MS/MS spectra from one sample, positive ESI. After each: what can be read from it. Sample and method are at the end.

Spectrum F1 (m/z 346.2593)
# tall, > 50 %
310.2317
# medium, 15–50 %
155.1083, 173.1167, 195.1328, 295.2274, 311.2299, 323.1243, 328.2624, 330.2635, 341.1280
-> Composition C18H36NO5+; not identified further. This scan alone may not settle the call. Some main peaks are unassigned, so the spectrum may be mixed. It comes off at 252 s.

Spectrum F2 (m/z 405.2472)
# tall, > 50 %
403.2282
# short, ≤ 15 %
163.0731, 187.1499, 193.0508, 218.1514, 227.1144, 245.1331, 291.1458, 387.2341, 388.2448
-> Composition C20H37O8+; not identified further. This scan alone may not settle the call. It comes off at 249 s.

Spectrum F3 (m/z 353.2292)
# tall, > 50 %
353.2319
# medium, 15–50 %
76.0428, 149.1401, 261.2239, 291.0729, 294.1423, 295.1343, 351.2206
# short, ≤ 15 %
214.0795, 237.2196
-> Ion formula probably C20H33O5+. This scan alone may not settle the call. Some main peaks are unassigned, so the spectrum may be mixed. It comes off at 252 s.

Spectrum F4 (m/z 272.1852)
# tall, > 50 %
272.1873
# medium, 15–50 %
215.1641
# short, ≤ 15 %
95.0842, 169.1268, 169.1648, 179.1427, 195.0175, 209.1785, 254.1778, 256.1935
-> Ion formula probably C14H26NO4+. This scan alone may not settle the call. It comes off at 235 s.

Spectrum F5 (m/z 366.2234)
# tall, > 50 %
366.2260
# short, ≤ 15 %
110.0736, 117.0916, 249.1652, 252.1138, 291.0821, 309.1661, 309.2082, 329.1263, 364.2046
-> Ion formula probably C18H33NNaO5+. This ion alone may not settle the call. It comes off at 255 s.
Peaks: 117.0916 = C6H13O2+; 309.1661 = C15H26NaO5+ loss of C3H7N; 309.2082 = C18H29O4+ loss of H4NNaO; 366.2260 = C18H33NNaO5+ precursor

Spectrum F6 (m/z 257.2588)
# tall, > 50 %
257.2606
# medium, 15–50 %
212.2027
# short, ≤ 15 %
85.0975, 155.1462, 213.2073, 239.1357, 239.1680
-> [M+H]+ of C15H32N2O; best candidate, uncertain: N-[3-(dimethylamino)propyl]decanamide, CCCCCCCCCC(=O)NCCCN(C)C. This scan alone may not settle the call. It comes off at 252 s.
Peaks: 212.2027 = C13H26NO+ loss of C2H7N; 257.2606 = C15H33N2O+ precursor
Possible structures for C15H32N2O [M+H]+ (probability): N-[3-(dimethylamino)propyl]decanamide, CCCCCCCCCC(=O)NCCCN(C)C 64%; something else 36%

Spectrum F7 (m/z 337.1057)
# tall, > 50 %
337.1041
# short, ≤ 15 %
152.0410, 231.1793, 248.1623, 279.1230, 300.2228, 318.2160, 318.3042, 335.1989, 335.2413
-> Ion formula probably C18H18NaO5+. This ion alone may not settle the call. It comes off at 222 s.

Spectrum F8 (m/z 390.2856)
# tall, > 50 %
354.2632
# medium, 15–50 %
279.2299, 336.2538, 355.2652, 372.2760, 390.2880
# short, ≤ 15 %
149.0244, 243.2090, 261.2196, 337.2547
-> Ion formula probably C20H40NO6+. This scan alone may not settle the call. It comes off at 231 s.
Peaks: 149.0244 = C8H5O3+; 261.2196 = C18H29O+; 336.2538 = C20H34NO3+ loss of 3 H2O; 354.2632 = C20H36NO4+ loss of 2 H2O; 372.2760 = C20H38NO5+ loss of H2O; 390.2880 = C20H40NO6+ precursor
Possible structures for C20H39NO6 [M+H]+ (probability): sphingofungin B, CCCCCCC(O)CCCCCCC=CC(O)C(O)C(O)C(N)C(=O)O 10%; something else 90%

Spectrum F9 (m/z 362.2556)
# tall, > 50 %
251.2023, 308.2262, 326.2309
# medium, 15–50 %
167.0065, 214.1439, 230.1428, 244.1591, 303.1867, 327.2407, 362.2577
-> Ion formula probably C18H36NO6+. This scan alone may not settle the call. It comes off at 228 s.

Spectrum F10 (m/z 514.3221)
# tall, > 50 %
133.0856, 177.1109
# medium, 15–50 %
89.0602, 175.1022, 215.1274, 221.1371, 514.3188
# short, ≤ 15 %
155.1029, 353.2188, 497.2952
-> C23H48NO11+; most likely C23H44O11 as [M+NH4]+. No structure assigned. It comes off at 227 s.
Peaks: 89.0602 = C4H9O2+; 133.0856 = C6H13O3+; 215.1274 = C11H19O4+; 221.1371 = C10H21O5+; 353.2188 = C16H33O8+; 497.2952 = C23H45O11+ loss of NH3; 514.3188 = C23H48NO11+ precursor
Possible structures for C23H44O11 [M+NH4]+ (probability): O=C(O)CCCCCCCC(=O)OCCOCCOCCOCCOCCOCCOCCO (in silico) 18%; something else 82%

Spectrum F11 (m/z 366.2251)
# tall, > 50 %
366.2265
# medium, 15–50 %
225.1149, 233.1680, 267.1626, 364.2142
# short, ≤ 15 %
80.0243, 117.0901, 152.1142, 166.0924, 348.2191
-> Ion formula probably C20H32NO5+. This scan alone may not settle the call. It comes off at 222 s.

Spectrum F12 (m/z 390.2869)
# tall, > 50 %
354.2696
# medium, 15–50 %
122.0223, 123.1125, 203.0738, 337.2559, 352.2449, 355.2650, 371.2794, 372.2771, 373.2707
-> Ion formula probably C20H40NO6+. This scan alone may not settle the call. It comes off at 237 s.

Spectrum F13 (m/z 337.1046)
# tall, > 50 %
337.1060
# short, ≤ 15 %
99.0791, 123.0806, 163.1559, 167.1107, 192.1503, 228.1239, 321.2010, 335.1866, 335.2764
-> Composition C18H18NaO5+; not identified further. This ion alone may not settle the call. It comes off at 231 s.

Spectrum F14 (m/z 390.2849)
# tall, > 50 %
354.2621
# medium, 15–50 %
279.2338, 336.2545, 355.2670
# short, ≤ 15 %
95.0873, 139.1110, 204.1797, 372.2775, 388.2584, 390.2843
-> Ion formula probably C20H40NO6+. It comes off at 239 s.
Peaks: 139.1110 = C9H15O+; 279.2338 = C18H31O2+; 336.2545 = C20H34NO3+ loss of 3 H2O; 354.2621 = C20H36NO4+ loss of 2 H2O; 372.2775 = C20H38NO5+ loss of H2O; 390.2843 = C20H40NO6+ precursor

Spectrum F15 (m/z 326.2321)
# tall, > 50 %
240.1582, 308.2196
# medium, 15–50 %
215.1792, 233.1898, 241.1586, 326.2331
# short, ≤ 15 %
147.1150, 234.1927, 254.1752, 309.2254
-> C18H32NO4+; most likely C18H31NO4 as [M+H]+. No structure assigned. Class: Carboxylic acids and derivatives. It comes off at 223 s.
Peaks: 215.1792 = C16H23+; 233.1898 = C16H25O+ loss of C2H7NO3; 240.1582 = C13H22NO3+ loss of C5H10O; 254.1752 = C14H24NO3+ loss of C4H8O; 326.2331 = C18H32NO4+ precursor

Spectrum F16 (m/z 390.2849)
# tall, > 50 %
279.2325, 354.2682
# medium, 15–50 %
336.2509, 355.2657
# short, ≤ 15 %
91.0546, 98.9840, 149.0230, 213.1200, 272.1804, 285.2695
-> Ion formula probably C20H40NO6+. This scan alone may not settle the call. It comes off at 238 s.

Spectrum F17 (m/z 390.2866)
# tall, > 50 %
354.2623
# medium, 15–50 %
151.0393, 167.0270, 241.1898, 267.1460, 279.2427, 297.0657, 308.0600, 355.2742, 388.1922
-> Ion formula probably C20H40NO6+. This scan alone may not settle the call. It comes off at 223 s.

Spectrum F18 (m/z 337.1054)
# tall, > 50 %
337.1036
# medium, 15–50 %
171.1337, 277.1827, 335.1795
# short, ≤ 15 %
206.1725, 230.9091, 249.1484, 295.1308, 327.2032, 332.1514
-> Ion formula probably C18H18NaO5+. This ion alone may not settle the call. It comes off at 238 s.

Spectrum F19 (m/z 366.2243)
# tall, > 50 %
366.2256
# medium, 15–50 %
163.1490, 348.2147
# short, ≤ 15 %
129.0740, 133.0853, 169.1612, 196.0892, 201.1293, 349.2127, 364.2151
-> Ion formula probably C20H32NO5+. This scan alone may not settle the call. It comes off at 221 s.

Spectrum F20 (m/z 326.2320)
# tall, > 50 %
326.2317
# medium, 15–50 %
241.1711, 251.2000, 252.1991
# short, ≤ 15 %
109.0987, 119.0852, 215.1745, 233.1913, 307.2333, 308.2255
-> Composition C18H32NO4+; not identified further. It comes off at 235 s.

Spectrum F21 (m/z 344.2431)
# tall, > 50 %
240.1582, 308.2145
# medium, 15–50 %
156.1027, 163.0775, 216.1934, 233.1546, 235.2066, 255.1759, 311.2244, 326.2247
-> Ion formula probably C18H34NO5+. This scan alone may not settle the call. It comes off at 225 s.

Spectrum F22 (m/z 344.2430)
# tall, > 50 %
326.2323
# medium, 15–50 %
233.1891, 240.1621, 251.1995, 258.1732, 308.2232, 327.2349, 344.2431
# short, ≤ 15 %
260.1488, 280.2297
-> Ion formula probably C18H34NO5+. This scan alone may not settle the call. It comes off at 245 s.
Peaks: 233.1891 = C16H25O+; 251.1995 = C16H27O2+ loss of C2H7NO3; 260.1488 = C12H22NO5+ loss of C6H12; 280.2297 = C17H30NO2+ loss of CH2O2 + H2O; 308.2232 = C18H30NO3+ loss of 2 H2O; 326.2323 = C18H32NO4+ loss of H2O; 344.2431 = C18H34NO5+ precursor

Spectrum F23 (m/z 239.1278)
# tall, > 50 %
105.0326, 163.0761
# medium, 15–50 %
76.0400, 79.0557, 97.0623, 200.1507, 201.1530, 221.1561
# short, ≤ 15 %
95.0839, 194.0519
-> C13H19O4+; most likely C13H18O4 as [M+H]+. No structure assigned. It comes off at 245 s.
Peaks: 105.0326 = C7H5O+; 163.0761 = C10H11O2+ loss of C3H8O2
Possible structures for C13H18O4 [M+H]+ (probability): 2-(2-hydroxypropoxy)propyl benzoate, CC(O)COC(C)COC(=O)c1ccccc1 14%; 2-(1-hydroxypropan-2-yloxy)propyl benzoate, CC(CO)OC(C)COC(=O)c1ccccc1 5%; 1-(2-hydroxypropoxy)propan-2-yl benzoate, CC(O)COCC(C)OC(=O)c1ccccc1 3%; something else 78%

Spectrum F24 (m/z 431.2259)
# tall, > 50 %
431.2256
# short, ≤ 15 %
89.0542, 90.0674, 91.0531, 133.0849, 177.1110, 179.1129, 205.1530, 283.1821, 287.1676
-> Ion formula probably C19H36NaO9+. This ion alone may not settle the call. It comes off at 221 s.

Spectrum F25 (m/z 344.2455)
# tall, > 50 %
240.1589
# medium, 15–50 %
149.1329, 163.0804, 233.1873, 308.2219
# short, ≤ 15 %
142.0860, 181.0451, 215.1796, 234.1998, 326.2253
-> Ion formula probably C18H34NO5+. This scan alone may not settle the call. It comes off at 224 s.
Peaks: 142.0860 = C7H12NO2+; 149.1329 = C11H17+; 215.1796 = C16H23+; 240.1589 = C13H22NO3+; 308.2219 = C18H30NO3+ loss of 2 H2O

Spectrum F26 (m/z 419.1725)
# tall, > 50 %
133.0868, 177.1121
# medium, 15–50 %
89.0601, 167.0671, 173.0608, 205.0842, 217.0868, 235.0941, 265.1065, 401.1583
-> Tentatively syringaresinol, COc1cc(C2OCC3C(c4cc(OC)c(O)c(OC)c4)OCC23)cc(OC)c1O or a related isomer (C22H26O8, [M+H]+). This scan alone may not settle the call. It comes off at 218 s.
Peaks: 89.0601 = C4H9O2+; 133.0868 = C6H13O3+; 173.0608 = C11H9O2+; 177.1121 = C8H17O4+; 217.0868 = C13H13O3+; 265.1065 = C14H17O5+; 401.1583 = C22H25O7+ loss of H2O
Possible structures for C22H26O8 [M+H]+ (probability): syringaresinol, COc1cc(C2OCC3C(c4cc(OC)c(O)c(OC)c4)OCC23)cc(OC)c1O 23%; something else 77%

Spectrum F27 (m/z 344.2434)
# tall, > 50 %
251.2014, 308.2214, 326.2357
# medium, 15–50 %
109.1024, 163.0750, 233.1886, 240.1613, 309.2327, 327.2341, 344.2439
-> C18H34NO5+; most likely C18H33NO5 as [M+H]+. No structure assigned. It comes off at 247 s.
Peaks: 109.1024 = C8H13+; 163.0750 = C10H11O2+; 233.1886 = C16H25O+; 240.1613 = C13H22NO3+; 251.2014 = C16H27O2+ loss of C2H7NO3; 308.2214 = C18H30NO3+ loss of 2 H2O; 326.2357 = C18H32NO4+ loss of H2O; 344.2439 = C18H34NO5+ precursor

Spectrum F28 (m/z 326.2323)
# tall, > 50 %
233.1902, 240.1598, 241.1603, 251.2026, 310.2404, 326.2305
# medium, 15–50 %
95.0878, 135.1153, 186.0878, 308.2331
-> Composition C18H32NO4+; not identified further. It comes off at 229 s.

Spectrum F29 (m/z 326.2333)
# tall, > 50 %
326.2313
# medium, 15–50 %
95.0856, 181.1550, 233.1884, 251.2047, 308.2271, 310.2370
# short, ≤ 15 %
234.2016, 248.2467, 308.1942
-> Ion formula probably C18H32NO4+. It comes off at 231 s.

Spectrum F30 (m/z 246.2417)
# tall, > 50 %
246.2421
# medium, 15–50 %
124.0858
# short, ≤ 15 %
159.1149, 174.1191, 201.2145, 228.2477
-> Ion formula probably C14H32NO2+. It comes off at 253 s.

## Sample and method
Source: Homo sapiens
Instrument: maXis
Preparation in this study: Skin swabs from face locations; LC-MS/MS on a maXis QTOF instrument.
Treatment: Colgate facial cleanser
Time: day 14, 24 hours after use
Material: facial skin swab
Study: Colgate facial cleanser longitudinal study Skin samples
Keywords: Facial cleanser, skin, temporal
